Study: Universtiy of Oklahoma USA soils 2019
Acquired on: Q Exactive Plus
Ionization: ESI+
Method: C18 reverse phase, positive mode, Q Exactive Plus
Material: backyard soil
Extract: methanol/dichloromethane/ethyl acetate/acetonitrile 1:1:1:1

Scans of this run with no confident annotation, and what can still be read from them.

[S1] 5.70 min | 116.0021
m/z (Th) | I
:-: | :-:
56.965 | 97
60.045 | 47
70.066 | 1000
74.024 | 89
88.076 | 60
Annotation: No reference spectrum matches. No confident formula.

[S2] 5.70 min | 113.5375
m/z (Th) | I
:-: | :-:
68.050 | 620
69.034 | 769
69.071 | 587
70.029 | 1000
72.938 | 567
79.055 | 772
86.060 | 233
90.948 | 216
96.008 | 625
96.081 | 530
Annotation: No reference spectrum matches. No confident formula.

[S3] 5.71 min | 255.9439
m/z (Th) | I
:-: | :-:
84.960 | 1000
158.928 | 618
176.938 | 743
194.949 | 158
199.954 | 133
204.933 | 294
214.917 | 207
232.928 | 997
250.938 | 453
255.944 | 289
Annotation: Reads as inorganic or metal-containing ion. Estimated probability 0.80.

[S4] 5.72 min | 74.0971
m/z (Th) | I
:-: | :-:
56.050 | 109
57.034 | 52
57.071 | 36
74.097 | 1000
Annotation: Ion formula C4H12N+; adduct and structure open.

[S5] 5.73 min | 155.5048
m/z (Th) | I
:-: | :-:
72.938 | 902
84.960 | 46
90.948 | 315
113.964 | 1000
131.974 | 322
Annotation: Reads as inorganic or metal-containing ion. Estimated probability 0.80.

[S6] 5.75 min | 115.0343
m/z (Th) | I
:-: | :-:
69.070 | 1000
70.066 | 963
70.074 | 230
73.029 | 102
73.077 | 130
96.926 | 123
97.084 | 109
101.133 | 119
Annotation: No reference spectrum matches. No confident formula.

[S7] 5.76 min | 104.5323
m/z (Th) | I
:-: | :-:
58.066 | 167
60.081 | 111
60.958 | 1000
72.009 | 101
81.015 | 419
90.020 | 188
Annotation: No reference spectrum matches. No confident formula.

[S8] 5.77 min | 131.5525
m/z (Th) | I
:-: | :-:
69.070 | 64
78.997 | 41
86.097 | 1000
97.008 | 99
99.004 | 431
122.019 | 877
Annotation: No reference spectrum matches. No confident formula.

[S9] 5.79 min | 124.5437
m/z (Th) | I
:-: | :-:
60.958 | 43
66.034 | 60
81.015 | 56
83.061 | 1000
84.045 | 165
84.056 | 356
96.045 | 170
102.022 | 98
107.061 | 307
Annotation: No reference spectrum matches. No confident formula.

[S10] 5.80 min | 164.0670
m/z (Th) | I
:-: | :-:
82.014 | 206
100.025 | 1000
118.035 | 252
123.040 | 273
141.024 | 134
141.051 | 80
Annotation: Reads as magnesium adduct ion (MgC6H10N3O+). Estimated probability 0.56.

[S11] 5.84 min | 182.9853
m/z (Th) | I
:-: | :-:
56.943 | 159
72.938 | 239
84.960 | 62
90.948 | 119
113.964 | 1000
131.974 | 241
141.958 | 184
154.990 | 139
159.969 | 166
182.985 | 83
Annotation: Reads as inorganic or metal-containing ion. Estimated probability 0.80.

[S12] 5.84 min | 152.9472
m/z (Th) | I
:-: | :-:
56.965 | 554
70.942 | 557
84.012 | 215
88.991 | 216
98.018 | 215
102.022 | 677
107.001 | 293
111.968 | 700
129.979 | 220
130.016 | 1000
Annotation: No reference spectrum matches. No confident formula.

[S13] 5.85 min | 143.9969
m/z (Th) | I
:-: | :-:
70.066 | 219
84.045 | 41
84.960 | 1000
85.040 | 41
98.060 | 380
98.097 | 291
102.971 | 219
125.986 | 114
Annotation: Reads as calcium adduct ion (CaC4H5N2Na+). This scan alone may not settle the call. Estimated probability 0.77.

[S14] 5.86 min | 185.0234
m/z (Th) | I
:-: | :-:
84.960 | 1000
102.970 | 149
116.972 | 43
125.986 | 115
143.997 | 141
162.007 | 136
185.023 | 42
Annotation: Reads as calcium adduct ion (CaC5H9N2O3+). Estimated probability 0.93.

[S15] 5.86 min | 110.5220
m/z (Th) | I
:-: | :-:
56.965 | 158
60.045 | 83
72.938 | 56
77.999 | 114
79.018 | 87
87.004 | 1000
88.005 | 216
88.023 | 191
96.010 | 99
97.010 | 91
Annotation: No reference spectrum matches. No confident formula.

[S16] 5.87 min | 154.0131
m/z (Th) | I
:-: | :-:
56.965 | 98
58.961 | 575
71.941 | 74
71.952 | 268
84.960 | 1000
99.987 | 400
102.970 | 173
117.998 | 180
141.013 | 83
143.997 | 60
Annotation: Reads as inorganic or metal-containing ion. Estimated probability 0.80.

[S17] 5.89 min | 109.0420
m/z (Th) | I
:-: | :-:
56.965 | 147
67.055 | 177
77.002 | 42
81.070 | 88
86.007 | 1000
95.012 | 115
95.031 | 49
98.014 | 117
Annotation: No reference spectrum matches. No confident formula.

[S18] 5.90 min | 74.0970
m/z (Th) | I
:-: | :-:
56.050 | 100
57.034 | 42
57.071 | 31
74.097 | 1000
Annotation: Ion formula C4H12N+; adduct and structure open.

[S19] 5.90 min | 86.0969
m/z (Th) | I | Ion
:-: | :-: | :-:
57.058 | 15 | 
58.066 | 80 | C3H8N+ (C2H4 lost)
59.066 | 13 | 
68.050 | 19 | 
69.028 | 14 | 
69.034 | 110 | 
69.070 | 190 | C5H9+ (NH3 lost)
70.896 | 63 | 
82.055 | 13 | 
86.097 | 1000 | C5H12N+ precursor
Annotation: Likely formula C5H11N ([M+H]+, ion C5H12N+). Estimated probability 0.87.
Possible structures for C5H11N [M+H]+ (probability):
  Piperidine, C1CCNCC1: 0.20
  3-methylbutan-1-imine, CC(C)CC=N: 0.10
  2-methylbutan-1-imine, CCC(C)C=N: 0.04
  not listed: 0.66

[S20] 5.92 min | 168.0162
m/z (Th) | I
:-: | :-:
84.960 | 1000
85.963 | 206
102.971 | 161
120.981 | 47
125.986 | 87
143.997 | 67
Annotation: Reads as inorganic or metal-containing ion. Estimated probability 0.80.

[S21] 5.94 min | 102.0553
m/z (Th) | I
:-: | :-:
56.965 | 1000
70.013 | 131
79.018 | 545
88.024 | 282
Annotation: Ion formula probably C4H8NO2+. Another ion of the same compound would help confirm this. Some main peaks are unassigned, so the spectrum may be mixed.

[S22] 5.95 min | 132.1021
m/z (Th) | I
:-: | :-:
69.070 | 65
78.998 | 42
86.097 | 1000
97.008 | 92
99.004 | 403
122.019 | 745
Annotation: Likely formula C6H13NO2 ([M+H]+, ion C6H14NO2+). Some main peaks are unassigned, so the spectrum may be mixed.

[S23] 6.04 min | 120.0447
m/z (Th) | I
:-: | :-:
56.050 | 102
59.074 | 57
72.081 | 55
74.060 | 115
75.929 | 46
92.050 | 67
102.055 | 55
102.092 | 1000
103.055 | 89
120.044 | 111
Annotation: Ion formula probably C7H6NO+. This spectrum alone may not be enough to confirm it.

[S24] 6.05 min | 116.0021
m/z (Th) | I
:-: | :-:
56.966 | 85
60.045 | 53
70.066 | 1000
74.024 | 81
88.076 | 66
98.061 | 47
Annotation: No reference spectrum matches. No confident formula.

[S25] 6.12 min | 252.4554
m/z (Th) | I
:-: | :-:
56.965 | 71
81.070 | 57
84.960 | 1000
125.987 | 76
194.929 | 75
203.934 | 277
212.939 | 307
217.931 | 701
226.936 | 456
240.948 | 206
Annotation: Reads as inorganic or metal-containing ion. Estimated probability 0.80.

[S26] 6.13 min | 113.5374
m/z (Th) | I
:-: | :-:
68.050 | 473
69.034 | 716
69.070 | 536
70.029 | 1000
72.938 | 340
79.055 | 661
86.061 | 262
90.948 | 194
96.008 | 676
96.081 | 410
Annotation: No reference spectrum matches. No confident formula.

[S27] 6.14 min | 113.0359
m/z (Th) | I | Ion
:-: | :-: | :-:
68.050 | 26 | 
69.034 | 219 | 
70.029 | 340 | C3H4NO+ (HNCO lost)
86.060 | 23 | 
90.001 | 20 | 
95.024 | 23 | C4H3N2O+ (H2O lost)
96.008 | 215 | C4H2NO2+ (NH3 lost)
99.006 | 25 | 
113.035 | 1000 | C4H5N2O2+ precursor
Annotation: Tentatively Uracil, O=c1cc[nH]c(=O)[nH]1 (C4H4N2O2, [M+H]+). Estimated probability 0.52.
Possible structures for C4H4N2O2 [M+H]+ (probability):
  Uracil, O=c1cc[nH]c(=O)[nH]1: 0.52
  not listed: 0.48

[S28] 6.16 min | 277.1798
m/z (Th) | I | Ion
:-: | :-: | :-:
56.966 | 185 | 
57.071 | 976 | C4H9+
84.960 | 800 | 
147.044 | 1000 | C9H7O2+ (C8H18O lost)
165.054 | 811 | C9H9O3+ (C8H16 lost)
212.946 | 306 | 
221.117 | 707 | C13H17O3+ (C4H8 lost)
230.956 | 428 | 
235.169 | 308 | C15H23O2+ (C2H2O lost)
277.179 | 626 | C17H25O3+ precursor
Annotation: Tentatively 3,5-Di-tert-butyl-4-hydroxycinnamic acid, (E)-, CC(C)(C)c1cc(C=CC(=O)O)cc(C(C)(C)C)c1O (C17H24O3, [M+H]+). Estimated probability 0.64.
Possible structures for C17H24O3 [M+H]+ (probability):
  3,5-Di-tert-butyl-4-hydroxycinnamic acid, (E)-, CC(C)(C)c1cc(C=CC(=O)O)cc(C(C)(C)C)c1O: 0.64
  not listed: 0.36

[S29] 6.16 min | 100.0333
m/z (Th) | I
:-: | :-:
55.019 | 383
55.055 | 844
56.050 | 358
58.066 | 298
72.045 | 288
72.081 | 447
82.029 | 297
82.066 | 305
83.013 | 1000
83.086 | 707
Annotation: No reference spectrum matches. No confident formula. Fragments with one fitting formula: 55.055 C4H7+.

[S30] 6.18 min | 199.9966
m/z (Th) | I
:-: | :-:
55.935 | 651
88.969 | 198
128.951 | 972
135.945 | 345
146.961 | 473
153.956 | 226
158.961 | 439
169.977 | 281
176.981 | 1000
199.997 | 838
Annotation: Reads as inorganic or metal-containing ion. Estimated probability 0.80.

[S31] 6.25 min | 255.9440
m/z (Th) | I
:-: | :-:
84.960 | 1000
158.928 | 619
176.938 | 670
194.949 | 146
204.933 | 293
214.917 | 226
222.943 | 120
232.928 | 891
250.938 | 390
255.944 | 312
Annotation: Reads as inorganic or metal-containing ion. Estimated probability 0.80.

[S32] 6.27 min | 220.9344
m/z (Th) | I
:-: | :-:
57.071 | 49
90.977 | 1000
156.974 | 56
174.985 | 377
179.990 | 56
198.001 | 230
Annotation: Reads as inorganic or metal-containing ion. Estimated probability 0.80.

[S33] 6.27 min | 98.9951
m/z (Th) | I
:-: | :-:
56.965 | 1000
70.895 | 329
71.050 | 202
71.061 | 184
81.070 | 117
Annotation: Reads as inorganic or metal-containing ion. Estimated probability 0.80.

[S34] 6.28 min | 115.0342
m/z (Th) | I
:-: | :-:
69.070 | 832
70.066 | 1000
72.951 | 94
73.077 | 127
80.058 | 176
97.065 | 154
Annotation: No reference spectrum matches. No confident formula.
